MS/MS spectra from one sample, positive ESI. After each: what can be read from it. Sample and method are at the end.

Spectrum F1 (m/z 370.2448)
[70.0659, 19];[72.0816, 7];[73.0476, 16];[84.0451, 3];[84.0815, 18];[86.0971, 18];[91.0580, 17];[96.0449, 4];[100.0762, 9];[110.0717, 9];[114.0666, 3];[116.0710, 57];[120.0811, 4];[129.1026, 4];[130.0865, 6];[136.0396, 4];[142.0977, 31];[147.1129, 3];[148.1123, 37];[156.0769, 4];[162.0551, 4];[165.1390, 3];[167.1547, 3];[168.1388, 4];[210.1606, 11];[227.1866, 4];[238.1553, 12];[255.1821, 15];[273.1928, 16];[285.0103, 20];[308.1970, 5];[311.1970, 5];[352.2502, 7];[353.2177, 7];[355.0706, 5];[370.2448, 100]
Formula candidates: C17H32N5O4+ (80% of fragment height). Top candidate: [M+H]+ of C17H31N5O4. Assuming C17H32N5O4+: peaks explained: 353.2177 C17H29N4O4+, 311.1970 C16H27N2O4+, 308.1970 C16H26N3O3+, 273.1928 C12H25N4O3+, 255.1821 C12H23N4O2+, 238.1553 C12H20N3O2+, 227.1866 C11H23N4O+, 210.1606 C11H20N3O+, 168.1388 C10H18NO+, 167.1547 C10H19N2+, 165.1390 C10H17N2+, 162.0551 C9H8NO2+, 156.0769 C6H10N3O2+, 148.1123 C10H14N+, 147.1129 C6H15N2O2+, 142.0977 C6H12N3O+, 136.0396 C7H6NO2+, 130.0865 C6H12NO2+, 129.1026 C6H13N2O+, 120.0811 C8H10N+, 116.0710 C5H10NO2+, 114.0666 C4H8N3O+, 110.0717 C5H8N3+, 100.0762 C5H10NO+, 96.0449 C5H6NO+, 86.0971 C5H12N+, 84.0815 C5H10N+, 84.0451 C4H6NO+, 72.0816 C4H10N+, 70.0659 C4H8N+. It comes off at 9.1 min.

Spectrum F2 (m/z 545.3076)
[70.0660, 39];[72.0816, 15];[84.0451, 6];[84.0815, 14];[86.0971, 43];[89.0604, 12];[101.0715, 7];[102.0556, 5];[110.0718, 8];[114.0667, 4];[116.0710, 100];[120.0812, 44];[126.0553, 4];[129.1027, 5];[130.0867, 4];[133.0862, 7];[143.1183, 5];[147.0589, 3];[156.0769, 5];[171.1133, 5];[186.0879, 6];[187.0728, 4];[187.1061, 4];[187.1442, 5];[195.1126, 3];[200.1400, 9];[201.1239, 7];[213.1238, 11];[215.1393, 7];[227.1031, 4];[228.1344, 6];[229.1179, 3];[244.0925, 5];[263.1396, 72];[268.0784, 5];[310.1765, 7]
Ion formula probably C27H41N6O6+. Another ion of the same compound would help confirm this. It comes off at 9.1 min.
Fragment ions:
70.0660 C4H8N+
72.0816 C4H10N+
84.0451 C4H6NO+
84.0815 C5H10N+
86.0971 C5H12N+
101.0715 C4H9N2O+
102.0556 C4H8NO2+
110.0718 C5H8N3+
116.0710 C5H10NO2+
120.0812 C8H10N+
126.0553 C6H8NO2+
129.1027 C6H13N2O+
143.1183 C7H15N2O+
156.0769 C6H10N3O2+
171.1133 C8H15N2O2+
186.0879 C7H12N3O3+
187.1442 C9H19N2O2+
200.1400 C9H18N3O2+
201.1239 C9H17N2O3+
213.1238 C10H17N2O3+
215.1393 C10H19N2O3+
228.1344 C10H18N3O3+
263.1396 C14H19N2O3+
310.1765 C15H24N3O4+

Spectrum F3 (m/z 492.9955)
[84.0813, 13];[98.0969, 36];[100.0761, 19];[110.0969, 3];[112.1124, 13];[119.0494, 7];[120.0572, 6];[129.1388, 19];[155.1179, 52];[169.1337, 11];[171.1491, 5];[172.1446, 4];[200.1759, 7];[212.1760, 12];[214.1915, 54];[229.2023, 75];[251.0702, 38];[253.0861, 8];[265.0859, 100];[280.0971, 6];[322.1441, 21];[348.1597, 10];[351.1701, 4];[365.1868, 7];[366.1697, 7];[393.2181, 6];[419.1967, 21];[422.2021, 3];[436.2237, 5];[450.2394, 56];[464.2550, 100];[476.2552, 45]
Low-mass fragments fit 129.1388 C7H17N2+, 112.1124 C7H14N+, 98.0969 C6H12N+, 84.0813 C5H10N+. It comes off at 9.1 min.

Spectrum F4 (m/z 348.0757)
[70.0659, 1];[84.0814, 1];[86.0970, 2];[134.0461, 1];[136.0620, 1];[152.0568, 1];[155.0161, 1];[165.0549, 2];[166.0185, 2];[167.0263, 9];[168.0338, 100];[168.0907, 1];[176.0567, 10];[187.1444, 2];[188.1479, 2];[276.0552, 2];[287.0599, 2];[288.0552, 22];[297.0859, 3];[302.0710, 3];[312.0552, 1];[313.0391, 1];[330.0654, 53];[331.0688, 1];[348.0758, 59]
Formula candidates: C13H18NO8S+ (92% of fragment height). Top candidate: [M+H]+ of C13H17NO8S. Assuming C13H18NO8S+: fragments: 330.0654 C13H16NO7S+, 288.0552 C11H14NO6S+, 176.0567 C6H10NO5+, 168.0338 C4H10NO4S+. Losses from the precursor: H2O to 330.0654, C2H4O2 to 288.0552. It comes off at 9.1 min.

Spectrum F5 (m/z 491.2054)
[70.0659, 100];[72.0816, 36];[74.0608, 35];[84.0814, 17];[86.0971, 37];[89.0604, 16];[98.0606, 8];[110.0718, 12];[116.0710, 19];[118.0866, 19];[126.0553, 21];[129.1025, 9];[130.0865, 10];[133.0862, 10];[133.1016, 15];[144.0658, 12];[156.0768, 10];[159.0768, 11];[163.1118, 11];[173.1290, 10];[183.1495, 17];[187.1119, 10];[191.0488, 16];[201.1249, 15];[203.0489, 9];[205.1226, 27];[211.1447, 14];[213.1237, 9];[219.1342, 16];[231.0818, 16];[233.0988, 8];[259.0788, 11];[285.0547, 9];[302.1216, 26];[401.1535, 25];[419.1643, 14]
Low-mass fragments fit 159.0768 C6H11N2O3+, 156.0768 C6H10N3O2+, 144.0658 C6H10NO3+, 133.1016 C10H13+, 118.0866 C5H12NO2+, 116.0710 C5H10NO2+, 98.0606 C5H8NO+, 89.0604 C4H9O2+, 86.0971 C5H12N+, 84.0814 C5H10N+, 74.0608 C3H8NO+, 72.0816 C4H10N+, 70.0659 C4H8N+. It comes off at 9.1 min.

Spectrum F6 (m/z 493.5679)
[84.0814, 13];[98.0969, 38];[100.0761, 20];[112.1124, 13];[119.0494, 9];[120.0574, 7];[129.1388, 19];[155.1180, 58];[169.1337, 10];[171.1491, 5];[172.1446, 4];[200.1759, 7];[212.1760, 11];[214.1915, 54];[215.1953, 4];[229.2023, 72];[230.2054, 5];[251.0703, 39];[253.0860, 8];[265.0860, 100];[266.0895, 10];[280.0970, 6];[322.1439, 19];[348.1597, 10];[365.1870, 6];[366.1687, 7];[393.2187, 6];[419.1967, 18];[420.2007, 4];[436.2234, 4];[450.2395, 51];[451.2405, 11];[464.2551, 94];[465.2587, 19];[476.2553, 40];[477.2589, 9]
Low-mass fragments fit 129.1388 C7H17N2+, 112.1124 C7H14N+, 98.0969 C6H12N+, 84.0814 C5H10N+. It comes off at 9.1 min.

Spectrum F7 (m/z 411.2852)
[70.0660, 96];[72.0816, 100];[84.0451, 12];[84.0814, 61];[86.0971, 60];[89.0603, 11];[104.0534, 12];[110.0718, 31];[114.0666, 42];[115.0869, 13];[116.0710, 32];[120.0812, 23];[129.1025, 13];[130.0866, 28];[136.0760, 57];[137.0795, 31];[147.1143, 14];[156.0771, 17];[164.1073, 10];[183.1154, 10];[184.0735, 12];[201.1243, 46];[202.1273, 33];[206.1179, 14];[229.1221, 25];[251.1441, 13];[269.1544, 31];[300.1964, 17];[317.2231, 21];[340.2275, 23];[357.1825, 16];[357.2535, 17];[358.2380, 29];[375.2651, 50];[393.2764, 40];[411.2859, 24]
C22H39N2O5+; most likely C22H38N2O5 as [M+H]+. No structure assigned. It comes off at 9.1 min.
Fragment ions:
70.0660 C4H8N+
72.0816 C4H10N+
84.0451 C4H6NO+
84.0814 C5H10N+
86.0971 C5H12N+
115.0869 C5H11N2O+
116.0710 C5H10NO2+
120.0812 C8H10N+
129.1025 C6H13N2O+
130.0866 C6H12NO2+
136.0760 C8H10NO+
147.1143 C6H15N2O2+
164.1073 C10H14NO+
184.0735 C9H12O4+•
201.1243 C9H17N2O3+
206.1179 C12H16NO2+
300.1964 C19H26NO2+
317.2231 C19H29N2O2+ (C3H10O3 lost)
340.2275 C22H30NO2+ (H9NO3 lost)
357.2535 C22H33N2O2+ (3 H2O lost)
358.2380 C22H32NO3+ (2 H2O + NH3 lost)
375.2651 C22H35N2O3+ (2 H2O lost)
393.2764 C22H37N2O4+ (H2O lost)
411.2859 C22H39N2O5+ (precursor)

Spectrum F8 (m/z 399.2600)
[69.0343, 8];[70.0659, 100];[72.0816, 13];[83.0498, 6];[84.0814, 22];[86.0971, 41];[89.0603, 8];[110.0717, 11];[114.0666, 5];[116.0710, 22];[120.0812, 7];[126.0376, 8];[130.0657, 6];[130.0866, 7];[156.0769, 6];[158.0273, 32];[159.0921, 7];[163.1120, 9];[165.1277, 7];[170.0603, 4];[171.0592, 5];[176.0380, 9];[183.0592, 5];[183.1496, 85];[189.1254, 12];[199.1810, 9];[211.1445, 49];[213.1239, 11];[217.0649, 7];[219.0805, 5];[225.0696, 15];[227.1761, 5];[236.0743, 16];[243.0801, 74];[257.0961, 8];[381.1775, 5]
C19H35N4O5+; most likely C19H34N4O5 as [M+H]+. No structure assigned. A better scan would help confirm this. It comes off at 9.1 min.
Fragment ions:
69.0343 C4H5O+
70.0659 C4H8N+
72.0816 C4H10N+
83.0498 C5H7O+
84.0814 C5H10N+
86.0971 C5H12N+
110.0717 C5H8N3+
114.0666 C4H8N3O+
116.0710 C5H10NO2+
120.0812 C8H10N+
130.0657 C9H8N+
130.0866 C6H12NO2+
156.0769 C6H10N3O2+
159.0921 C10H11N2+
163.1120 C11H15O+
165.1277 C11H17O+
170.0603 C11H8NO+
183.1496 C10H19N2O+
199.1810 C11H23N2O+
211.1445 C11H19N2O2+
213.1239 C10H17N2O3+
217.0649 C16H9O+
219.0805 C16H11O+
227.1761 C12H23N2O2+
Chance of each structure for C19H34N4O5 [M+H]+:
CCC(C)C(NC(=O)CN)C(=O)NC(C(=O)N1CCCC1C(=O)O)C(C)CC (in silico) 0.06
CCC(C)C(NC(=O)CN)C(=O)NC(CC(C)C)C(=O)N1CCCC1C(=O)O (in silico) 0.05
not listed 0.89

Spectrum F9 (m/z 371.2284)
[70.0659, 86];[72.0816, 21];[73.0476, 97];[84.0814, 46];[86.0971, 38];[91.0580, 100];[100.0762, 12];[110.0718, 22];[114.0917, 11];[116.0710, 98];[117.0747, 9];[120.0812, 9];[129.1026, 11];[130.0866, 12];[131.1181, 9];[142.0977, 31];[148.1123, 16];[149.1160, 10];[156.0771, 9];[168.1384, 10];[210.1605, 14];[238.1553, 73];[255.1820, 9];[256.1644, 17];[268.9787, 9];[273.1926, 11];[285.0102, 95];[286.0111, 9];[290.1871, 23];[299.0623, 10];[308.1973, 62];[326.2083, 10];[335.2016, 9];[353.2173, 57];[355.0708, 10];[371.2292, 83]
Ion formula probably C17H31N4O5+. A better scan would help confirm this. It comes off at 9.1 min.
Fragment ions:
70.0659 C4H8N+
72.0816 C4H10N+
84.0814 C5H10N+
86.0971 C5H12N+
100.0762 C5H10NO+
110.0718 C5H8N3+
114.0917 C6H12NO+
116.0710 C5H10NO2+
120.0812 C8H10N+
129.1026 C6H13N2O+
130.0866 C6H12NO2+
131.1181 C6H15N2O+
142.0977 C6H12N3O+
148.1123 C10H14N+
156.0771 C6H10N3O2+
168.1384 C10H18NO+
210.1605 C11H20N3O+
238.1553 C12H20N3O2+
255.1820 C12H23N4O2+
273.1926 C12H25N4O3+ (C5H6O2 lost)
290.1871 C16H24N3O2+ (CH7NO3 lost)
308.1973 C16H26N3O3+ (CH5NO2 lost)
326.2083 C16H28N3O4+ (CH3NO lost)
371.2292 C17H31N4O5+ (precursor)

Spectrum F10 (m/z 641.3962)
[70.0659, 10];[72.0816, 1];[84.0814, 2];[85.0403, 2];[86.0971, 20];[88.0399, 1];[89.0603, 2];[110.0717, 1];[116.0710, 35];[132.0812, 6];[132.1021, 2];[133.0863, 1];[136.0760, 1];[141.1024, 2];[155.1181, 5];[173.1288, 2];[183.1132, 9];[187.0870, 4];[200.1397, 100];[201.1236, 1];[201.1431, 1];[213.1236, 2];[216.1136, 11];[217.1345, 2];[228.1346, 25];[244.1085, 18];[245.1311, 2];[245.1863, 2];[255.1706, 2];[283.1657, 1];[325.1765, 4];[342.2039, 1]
Low-mass fragments fit 132.0812 C9H10N+, 116.0710 C5H10NO2+, 86.0971 C5H12N+, 70.0659 C4H8N+. It comes off at 9.1 min.

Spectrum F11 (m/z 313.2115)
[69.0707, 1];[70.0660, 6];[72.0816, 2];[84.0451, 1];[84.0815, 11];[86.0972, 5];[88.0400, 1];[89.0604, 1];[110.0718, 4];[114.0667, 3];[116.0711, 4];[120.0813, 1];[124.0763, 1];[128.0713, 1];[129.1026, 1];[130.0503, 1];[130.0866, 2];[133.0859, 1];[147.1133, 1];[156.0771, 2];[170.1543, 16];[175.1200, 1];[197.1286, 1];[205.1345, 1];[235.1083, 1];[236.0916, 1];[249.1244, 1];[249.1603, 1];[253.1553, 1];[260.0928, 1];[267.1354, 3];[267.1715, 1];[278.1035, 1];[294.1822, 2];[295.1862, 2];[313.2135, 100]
Formula candidates: C16H29N2O4+ (63% of fragment height). Low-mass fragments fit 124.0763 C7H10NO+, 120.0813 C8H10N+, 116.0711 C5H10NO2+, 89.0604 C4H9O2+, 88.0400 C3H6NO2+, 86.0972 C5H12N+, 84.0815 C5H10N+, 84.0451 C4H6NO+, 72.0816 C4H10N+, 70.0660 C4H8N+. It comes off at 9.1 min.

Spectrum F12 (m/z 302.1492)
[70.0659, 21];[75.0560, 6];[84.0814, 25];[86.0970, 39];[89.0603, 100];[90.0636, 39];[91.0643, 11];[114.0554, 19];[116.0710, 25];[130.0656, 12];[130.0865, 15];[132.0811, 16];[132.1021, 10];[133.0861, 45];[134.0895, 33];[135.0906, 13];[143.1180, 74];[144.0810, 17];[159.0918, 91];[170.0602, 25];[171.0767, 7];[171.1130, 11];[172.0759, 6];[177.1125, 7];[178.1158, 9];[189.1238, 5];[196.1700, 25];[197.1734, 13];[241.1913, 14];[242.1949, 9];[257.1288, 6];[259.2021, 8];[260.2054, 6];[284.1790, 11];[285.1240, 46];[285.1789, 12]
Tentatively trp-pro, NC(Cc1c[nH]c2ccccc12)C(=O)N1CCCC1C(=O)O or a related isomer (C16H19N3O3, [M+H]+). A better scan would help confirm this. It comes off at 9.1 min.
Fragment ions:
70.0659 C4H8N+
75.0560 C2H7N2O+
84.0814 C5H10N+
86.0970 C5H12N+
114.0554 C5H8NO2+
116.0710 C5H10NO2+
130.0656 C9H8N+
130.0865 C6H12NO2+
132.0811 C9H10N+
132.1021 C6H14NO2+
143.1180 C7H15N2O+
144.0810 C10H10N+
159.0918 C10H11N2+
170.0602 C11H8NO+
171.0767 C7H11N2O3+
171.1130 C8H15N2O2+
172.0759 C11H10NO+
257.1288 C15H17N2O2+ (CH3NO lost)
285.1240 C16H17N2O3+ (NH3 lost)
Chance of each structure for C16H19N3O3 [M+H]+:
trp-pro, NC(Cc1c[nH]c2ccccc12)C(=O)N1CCCC1C(=O)O 0.55
not listed 0.45

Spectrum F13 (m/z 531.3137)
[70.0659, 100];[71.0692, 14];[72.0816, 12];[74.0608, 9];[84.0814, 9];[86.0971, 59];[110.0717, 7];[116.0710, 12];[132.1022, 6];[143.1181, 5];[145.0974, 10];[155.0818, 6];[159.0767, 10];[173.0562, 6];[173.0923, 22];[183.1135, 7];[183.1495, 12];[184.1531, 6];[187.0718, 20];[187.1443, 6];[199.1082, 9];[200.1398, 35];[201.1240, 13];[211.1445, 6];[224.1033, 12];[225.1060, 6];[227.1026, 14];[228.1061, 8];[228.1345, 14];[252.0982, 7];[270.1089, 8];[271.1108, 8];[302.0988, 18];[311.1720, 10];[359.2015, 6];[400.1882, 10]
Ion formula probably C23H43N6O8+. Another ion of the same compound would help confirm this. It comes off at 9.1 min.
Fragment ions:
70.0659 C4H8N+
72.0816 C4H10N+
74.0608 C3H8NO+
84.0814 C5H10N+
86.0971 C5H12N+
110.0717 C5H8N3+
116.0710 C5H10NO2+
132.1022 C6H14NO2+
143.1181 C7H15N2O+
145.0974 C6H13N2O2+
155.0818 C7H11N2O2+
159.0767 C6H11N2O3+
173.0562 C6H9N2O4+
173.0923 C7H13N2O3+
183.1135 C9H15N2O2+
183.1495 C10H19N2O+
187.0718 C7H11N2O4+
187.1443 C9H19N2O2+
199.1082 C9H15N2O3+
200.1398 C9H18N3O2+
201.1240 C9H17N2O3+
211.1445 C11H19N2O2+
224.1033 C10H14N3O3+
227.1026 C10H15N2O4+
228.1345 C10H18N3O3+
252.0982 C11H14N3O4+
270.1089 C11H16N3O5+
302.0988 C11H16N3O7+

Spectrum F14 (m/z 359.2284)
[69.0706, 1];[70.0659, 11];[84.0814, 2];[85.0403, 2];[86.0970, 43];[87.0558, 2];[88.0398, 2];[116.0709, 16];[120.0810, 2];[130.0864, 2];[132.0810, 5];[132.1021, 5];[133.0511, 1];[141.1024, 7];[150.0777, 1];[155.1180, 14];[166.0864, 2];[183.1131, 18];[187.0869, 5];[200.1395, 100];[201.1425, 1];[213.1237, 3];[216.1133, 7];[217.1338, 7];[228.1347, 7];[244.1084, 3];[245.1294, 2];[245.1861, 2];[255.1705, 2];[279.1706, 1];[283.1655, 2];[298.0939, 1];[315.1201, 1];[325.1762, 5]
Tentatively Asn-Leu-Ile, CCC(C)C(NC(=O)C(CC(C)C)NC(=O)C(N)CC(N)=O)C(=O)O or a related isomer (C16H30N4O5, [M+H]+). It comes off at 9.1 min.
Fragment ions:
70.0659 C4H8N+
86.0970 C5H12N+
116.0709 C5H10NO2+
132.0810 C9H10N+
132.1021 C6H14NO2+
141.1024 C7H13N2O+
155.1180 C8H15N2O+
183.1131 C9H15N2O2+
187.0869 C11H11N2O+
200.1395 C9H18N3O2+
217.1338 C13H17N2O+
228.1347 C10H18N3O3+

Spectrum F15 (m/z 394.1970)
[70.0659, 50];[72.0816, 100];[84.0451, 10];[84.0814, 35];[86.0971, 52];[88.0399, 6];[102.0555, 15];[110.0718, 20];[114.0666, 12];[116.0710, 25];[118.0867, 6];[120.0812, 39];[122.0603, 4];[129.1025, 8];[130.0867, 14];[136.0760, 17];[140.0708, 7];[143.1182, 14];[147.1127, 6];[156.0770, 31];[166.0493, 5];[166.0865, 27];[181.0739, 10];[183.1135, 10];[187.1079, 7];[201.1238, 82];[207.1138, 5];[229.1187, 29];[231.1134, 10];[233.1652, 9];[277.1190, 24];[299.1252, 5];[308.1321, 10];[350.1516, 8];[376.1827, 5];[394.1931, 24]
Tentatively Val-Glu-Phe, CC(C)C(N)C(=O)NC(CCC(=O)O)C(=O)NC(Cc1ccccc1)C(=O)O or a related isomer (C19H27N3O6, [M+H]+). It comes off at 9.1 min.
Fragment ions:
70.0659 C4H8N+
72.0816 C4H10N+
84.0451 C4H6NO+
84.0814 C5H10N+
86.0971 C5H12N+
88.0399 C3H6NO2+
102.0555 C4H8NO2+
110.0718 C5H8N3+
114.0666 C4H8N3O+
116.0710 C5H10NO2+
118.0867 C5H12NO2+
120.0812 C8H10N+
122.0603 C7H8NO+
129.1025 C6H13N2O+
130.0867 C6H12NO2+
136.0760 C8H10NO+
140.0708 C7H10NO2+
143.1182 C7H15N2O+
147.1127 C6H15N2O2+
156.0770 C6H10N3O2+
166.0865 C9H12NO2+
181.0739 C9H11NO3+•
183.1135 C9H15N2O2+
187.1079 C8H15N2O3+
201.1238 C9H17N2O3+
207.1138 C11H15N2O2+
229.1187 C10H17N2O4+
231.1134 C13H15N2O2+
233.1652 C14H21N2O+
277.1190 C14H17N2O4+
299.1252 C13H19N2O6+ (C6H9N lost)
Chance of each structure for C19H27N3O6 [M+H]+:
Val-Glu-Phe, CC(C)C(N)C(=O)NC(CCC(=O)O)C(=O)NC(Cc1ccccc1)C(=O)O 0.67
not listed 0.33

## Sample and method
Species: Mus musculus
MS platform: Q-Exactive
Study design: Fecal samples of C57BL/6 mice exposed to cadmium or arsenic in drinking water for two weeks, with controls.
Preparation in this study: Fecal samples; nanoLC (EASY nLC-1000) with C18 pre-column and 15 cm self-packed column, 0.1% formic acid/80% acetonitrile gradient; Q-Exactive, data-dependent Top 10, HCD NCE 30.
Run details: medium: drinking water; material: feces; strain: C57BL/6; time: 2 weeks exposure; method: nanoLC Q-Exactive positive DDA
Project: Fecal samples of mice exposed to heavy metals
